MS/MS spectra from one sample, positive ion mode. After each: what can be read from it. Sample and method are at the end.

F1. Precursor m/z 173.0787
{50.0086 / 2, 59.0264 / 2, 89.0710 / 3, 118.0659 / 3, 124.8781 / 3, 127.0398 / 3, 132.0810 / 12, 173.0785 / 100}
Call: Reads as inorganic or metal-containing ion. A better scan would help confirm this. (p = 0.72). Elutes at 11.7 min.

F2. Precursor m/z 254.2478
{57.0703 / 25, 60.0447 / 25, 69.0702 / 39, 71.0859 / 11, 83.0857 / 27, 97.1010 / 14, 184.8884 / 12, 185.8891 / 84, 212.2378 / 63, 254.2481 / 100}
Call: Composition C16H32NO+; not identified further. (p = 1.00). Elutes at 11.8 min.
Assigned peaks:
57.0703: C4H9+
60.0447: C2H6NO+
69.0702: C5H9+
71.0859: C5H11+
83.0857: C6H11+
97.1010: C7H13+
212.2378: C14H30N+ (loss of C2H2O)
254.2481: C16H32NO+ (precursor)
Chance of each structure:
0.18 N-[(Z)-tetradec-9-enyl]acetamide, CCCCC=CCCCCCCCCNC(C)=O as [M+H]+
0.11 N-(3-hydroxytetradecan-2-yl)acetamide, CCCCCCCCCCCC(O)C(C)NC(C)=O as [M+H-H2O]+
0.71 not listed

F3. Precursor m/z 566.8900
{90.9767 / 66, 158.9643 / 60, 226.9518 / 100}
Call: Reads as inorganic or metal-containing ion. (p = 0.80). Elutes at 11.8 min.

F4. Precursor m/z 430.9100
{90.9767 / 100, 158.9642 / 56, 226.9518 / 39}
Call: Reads as inorganic or metal-containing ion. (p = 0.80). Elutes at 11.8 min.

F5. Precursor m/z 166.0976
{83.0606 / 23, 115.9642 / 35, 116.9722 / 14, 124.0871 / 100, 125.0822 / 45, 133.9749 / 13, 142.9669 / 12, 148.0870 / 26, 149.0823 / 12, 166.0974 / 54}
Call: C8H12N3O+; most likely C8H11N3O as [M+H]+. No structure assigned. (p = 0.77). Elutes at 11.7 min.
Assigned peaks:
83.0606: C4H7N2+ (loss of C4H5NO)
124.0871: C6H10N3+ (loss of C2H2O)
148.0870: C8H10N3+ (loss of H2O)
166.0974: C8H12N3O+ (precursor)
Chance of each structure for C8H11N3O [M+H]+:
0.09 1-(4,6-dimethyl-1,3,5-triazin-2-yl)propan-2-one, CC(=O)Cc1nc(C)nc(C)n1
0.05 N-(4,6-dimethylpyrimidin-2-yl)acetamide, CC(=O)Nc1nc(C)cc(C)n1
0.86 not listed

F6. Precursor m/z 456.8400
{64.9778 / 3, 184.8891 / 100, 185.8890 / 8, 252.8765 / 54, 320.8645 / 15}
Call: Reads as inorganic or metal-containing ion. (p = 0.80). Elutes at 11.8 min.

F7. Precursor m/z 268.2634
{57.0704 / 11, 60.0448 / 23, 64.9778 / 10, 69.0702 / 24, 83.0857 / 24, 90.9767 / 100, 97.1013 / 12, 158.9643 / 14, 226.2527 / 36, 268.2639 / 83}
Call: Best ion formula, uncertain: C17H34NO+. A better scan would help confirm this. (p = 0.78). Elutes at 11.8 min.
Assigned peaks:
57.0704: C4H9+
60.0448: C2H6NO+
69.0702: C5H9+
83.0857: C6H11+
97.1013: C7H13+
226.2527: C15H32N+ (loss of C2H2O)
268.2639: C17H34NO+ (precursor)
Chance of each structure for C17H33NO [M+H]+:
0.27 N-[(E)-pentadec-2-enyl]acetamide, CCCCCCCCCCCCC=CCNC(C)=O
0.73 not listed

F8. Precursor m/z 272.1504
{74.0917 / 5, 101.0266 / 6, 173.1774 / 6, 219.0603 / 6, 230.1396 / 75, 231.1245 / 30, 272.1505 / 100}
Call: Best ion formula, uncertain: C14H18N5O+. A better scan would help confirm this. (p = 0.71). Elutes at 11.7 min.
Assigned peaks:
230.1396: C12H16N5+ (loss of C2H2O)
231.1245: C12H15N4O+ (loss of C2H3N)
272.1505: C14H18N5O+ (precursor)

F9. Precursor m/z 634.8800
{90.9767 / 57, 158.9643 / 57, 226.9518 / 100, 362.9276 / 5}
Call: Reads as inorganic or metal-containing ion. (p = 0.80). Elutes at 11.8 min.

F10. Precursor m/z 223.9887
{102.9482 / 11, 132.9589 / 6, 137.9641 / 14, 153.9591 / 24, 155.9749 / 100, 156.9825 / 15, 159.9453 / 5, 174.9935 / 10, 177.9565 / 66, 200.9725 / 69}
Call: Reads as inorganic or metal-containing ion. (p = 0.80). Elutes at 11.8 min.

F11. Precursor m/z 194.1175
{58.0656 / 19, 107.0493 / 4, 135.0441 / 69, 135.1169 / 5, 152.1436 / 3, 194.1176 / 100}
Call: [M]+ of C11H16NO2; best candidate, uncertain: (4-carboxyphenyl)methyl-trimethylazanium, C[N+](C)(C)Cc1ccc(C(=O)O)cc1. (p = 0.58). Elutes at 11.8 min.
Assigned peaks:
58.0656: C3H8N+
107.0493: C7H7O+ (loss of C4H9NO)
135.0441: C8H7O2+ (loss of C3H9N)
135.1169: C10H15+ (loss of CHNO2)
194.1176: C11H16NO2+ (precursor)
Chance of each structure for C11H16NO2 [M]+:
0.58 (4-carboxyphenyl)methyl-trimethylazanium, C[N+](C)(C)Cc1ccc(C(=O)O)cc1
0.06 (3-carboxyphenyl)methyl-trimethylazanium, C[N+](C)(C)Cc1cccc(C(=O)O)c1
0.36 not listed

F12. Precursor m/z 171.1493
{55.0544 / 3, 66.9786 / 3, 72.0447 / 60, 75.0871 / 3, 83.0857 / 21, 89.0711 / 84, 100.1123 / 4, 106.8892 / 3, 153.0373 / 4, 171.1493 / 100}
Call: C9H19N2O+; most likely C9H18N2O as [M+H]+. No structure assigned. (p = 0.89). Elutes at 9.7 min.
Assigned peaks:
72.0447: C3H6NO+ (loss of C6H13N)
83.0857: C6H11+ (loss of C3H8N2O)
89.0711: C3H9N2O+ (loss of C6H10)
100.1123: C6H14N+ (loss of C3H5NO)
171.1493: C9H19N2O+ (precursor)
Chance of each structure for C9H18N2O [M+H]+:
0.28 3-Cyclohexyl-1,1-dimethylurea, CN(C)C(=O)NC1CCCCC1
0.72 not listed

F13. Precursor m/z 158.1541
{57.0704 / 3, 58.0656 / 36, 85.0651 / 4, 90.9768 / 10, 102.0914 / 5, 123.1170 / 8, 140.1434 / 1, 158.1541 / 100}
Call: [M+H]+ of C9H19NO, probably 2,2,6,6-Tetramethyl-4-piperidinol, CC1(C)CC(O)CC(C)(C)N1. (p = 0.76). Elutes at 11.7 min.
Assigned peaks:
57.0704: C4H9+
58.0656: C3H8N+
85.0651: C5H9O+ (loss of C4H11N)
102.0914: C5H12NO+ (loss of C4H8)
123.1170: C9H15+ (loss of H2O + NH3)
140.1434: C9H18N+ (loss of H2O)
158.1541: C9H20NO+ (precursor)
Chance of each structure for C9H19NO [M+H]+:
0.76 2,2,6,6-Tetramethyl-4-piperidinol, CC1(C)CC(O)CC(C)(C)N1
0.24 not listed

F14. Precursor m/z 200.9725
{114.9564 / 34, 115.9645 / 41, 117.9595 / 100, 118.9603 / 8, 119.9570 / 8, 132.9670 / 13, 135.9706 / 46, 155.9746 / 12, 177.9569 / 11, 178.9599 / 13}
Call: Reads as inorganic or metal-containing ion. (p = 0.80). Elutes at 11.8 min.

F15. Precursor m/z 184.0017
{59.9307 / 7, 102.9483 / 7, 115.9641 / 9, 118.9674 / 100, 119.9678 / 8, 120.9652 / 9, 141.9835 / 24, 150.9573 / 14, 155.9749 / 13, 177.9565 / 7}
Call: Reads as inorganic or metal-containing ion. (p = 0.80). Elutes at 11.8 min.

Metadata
Organism or sample type: Mus musculus
Instrument: Q Exactive
Extract: methanol-water (1:1)
Method: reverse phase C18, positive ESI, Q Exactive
Data set: ABX 3D Mouse Plates 1-16
Accession: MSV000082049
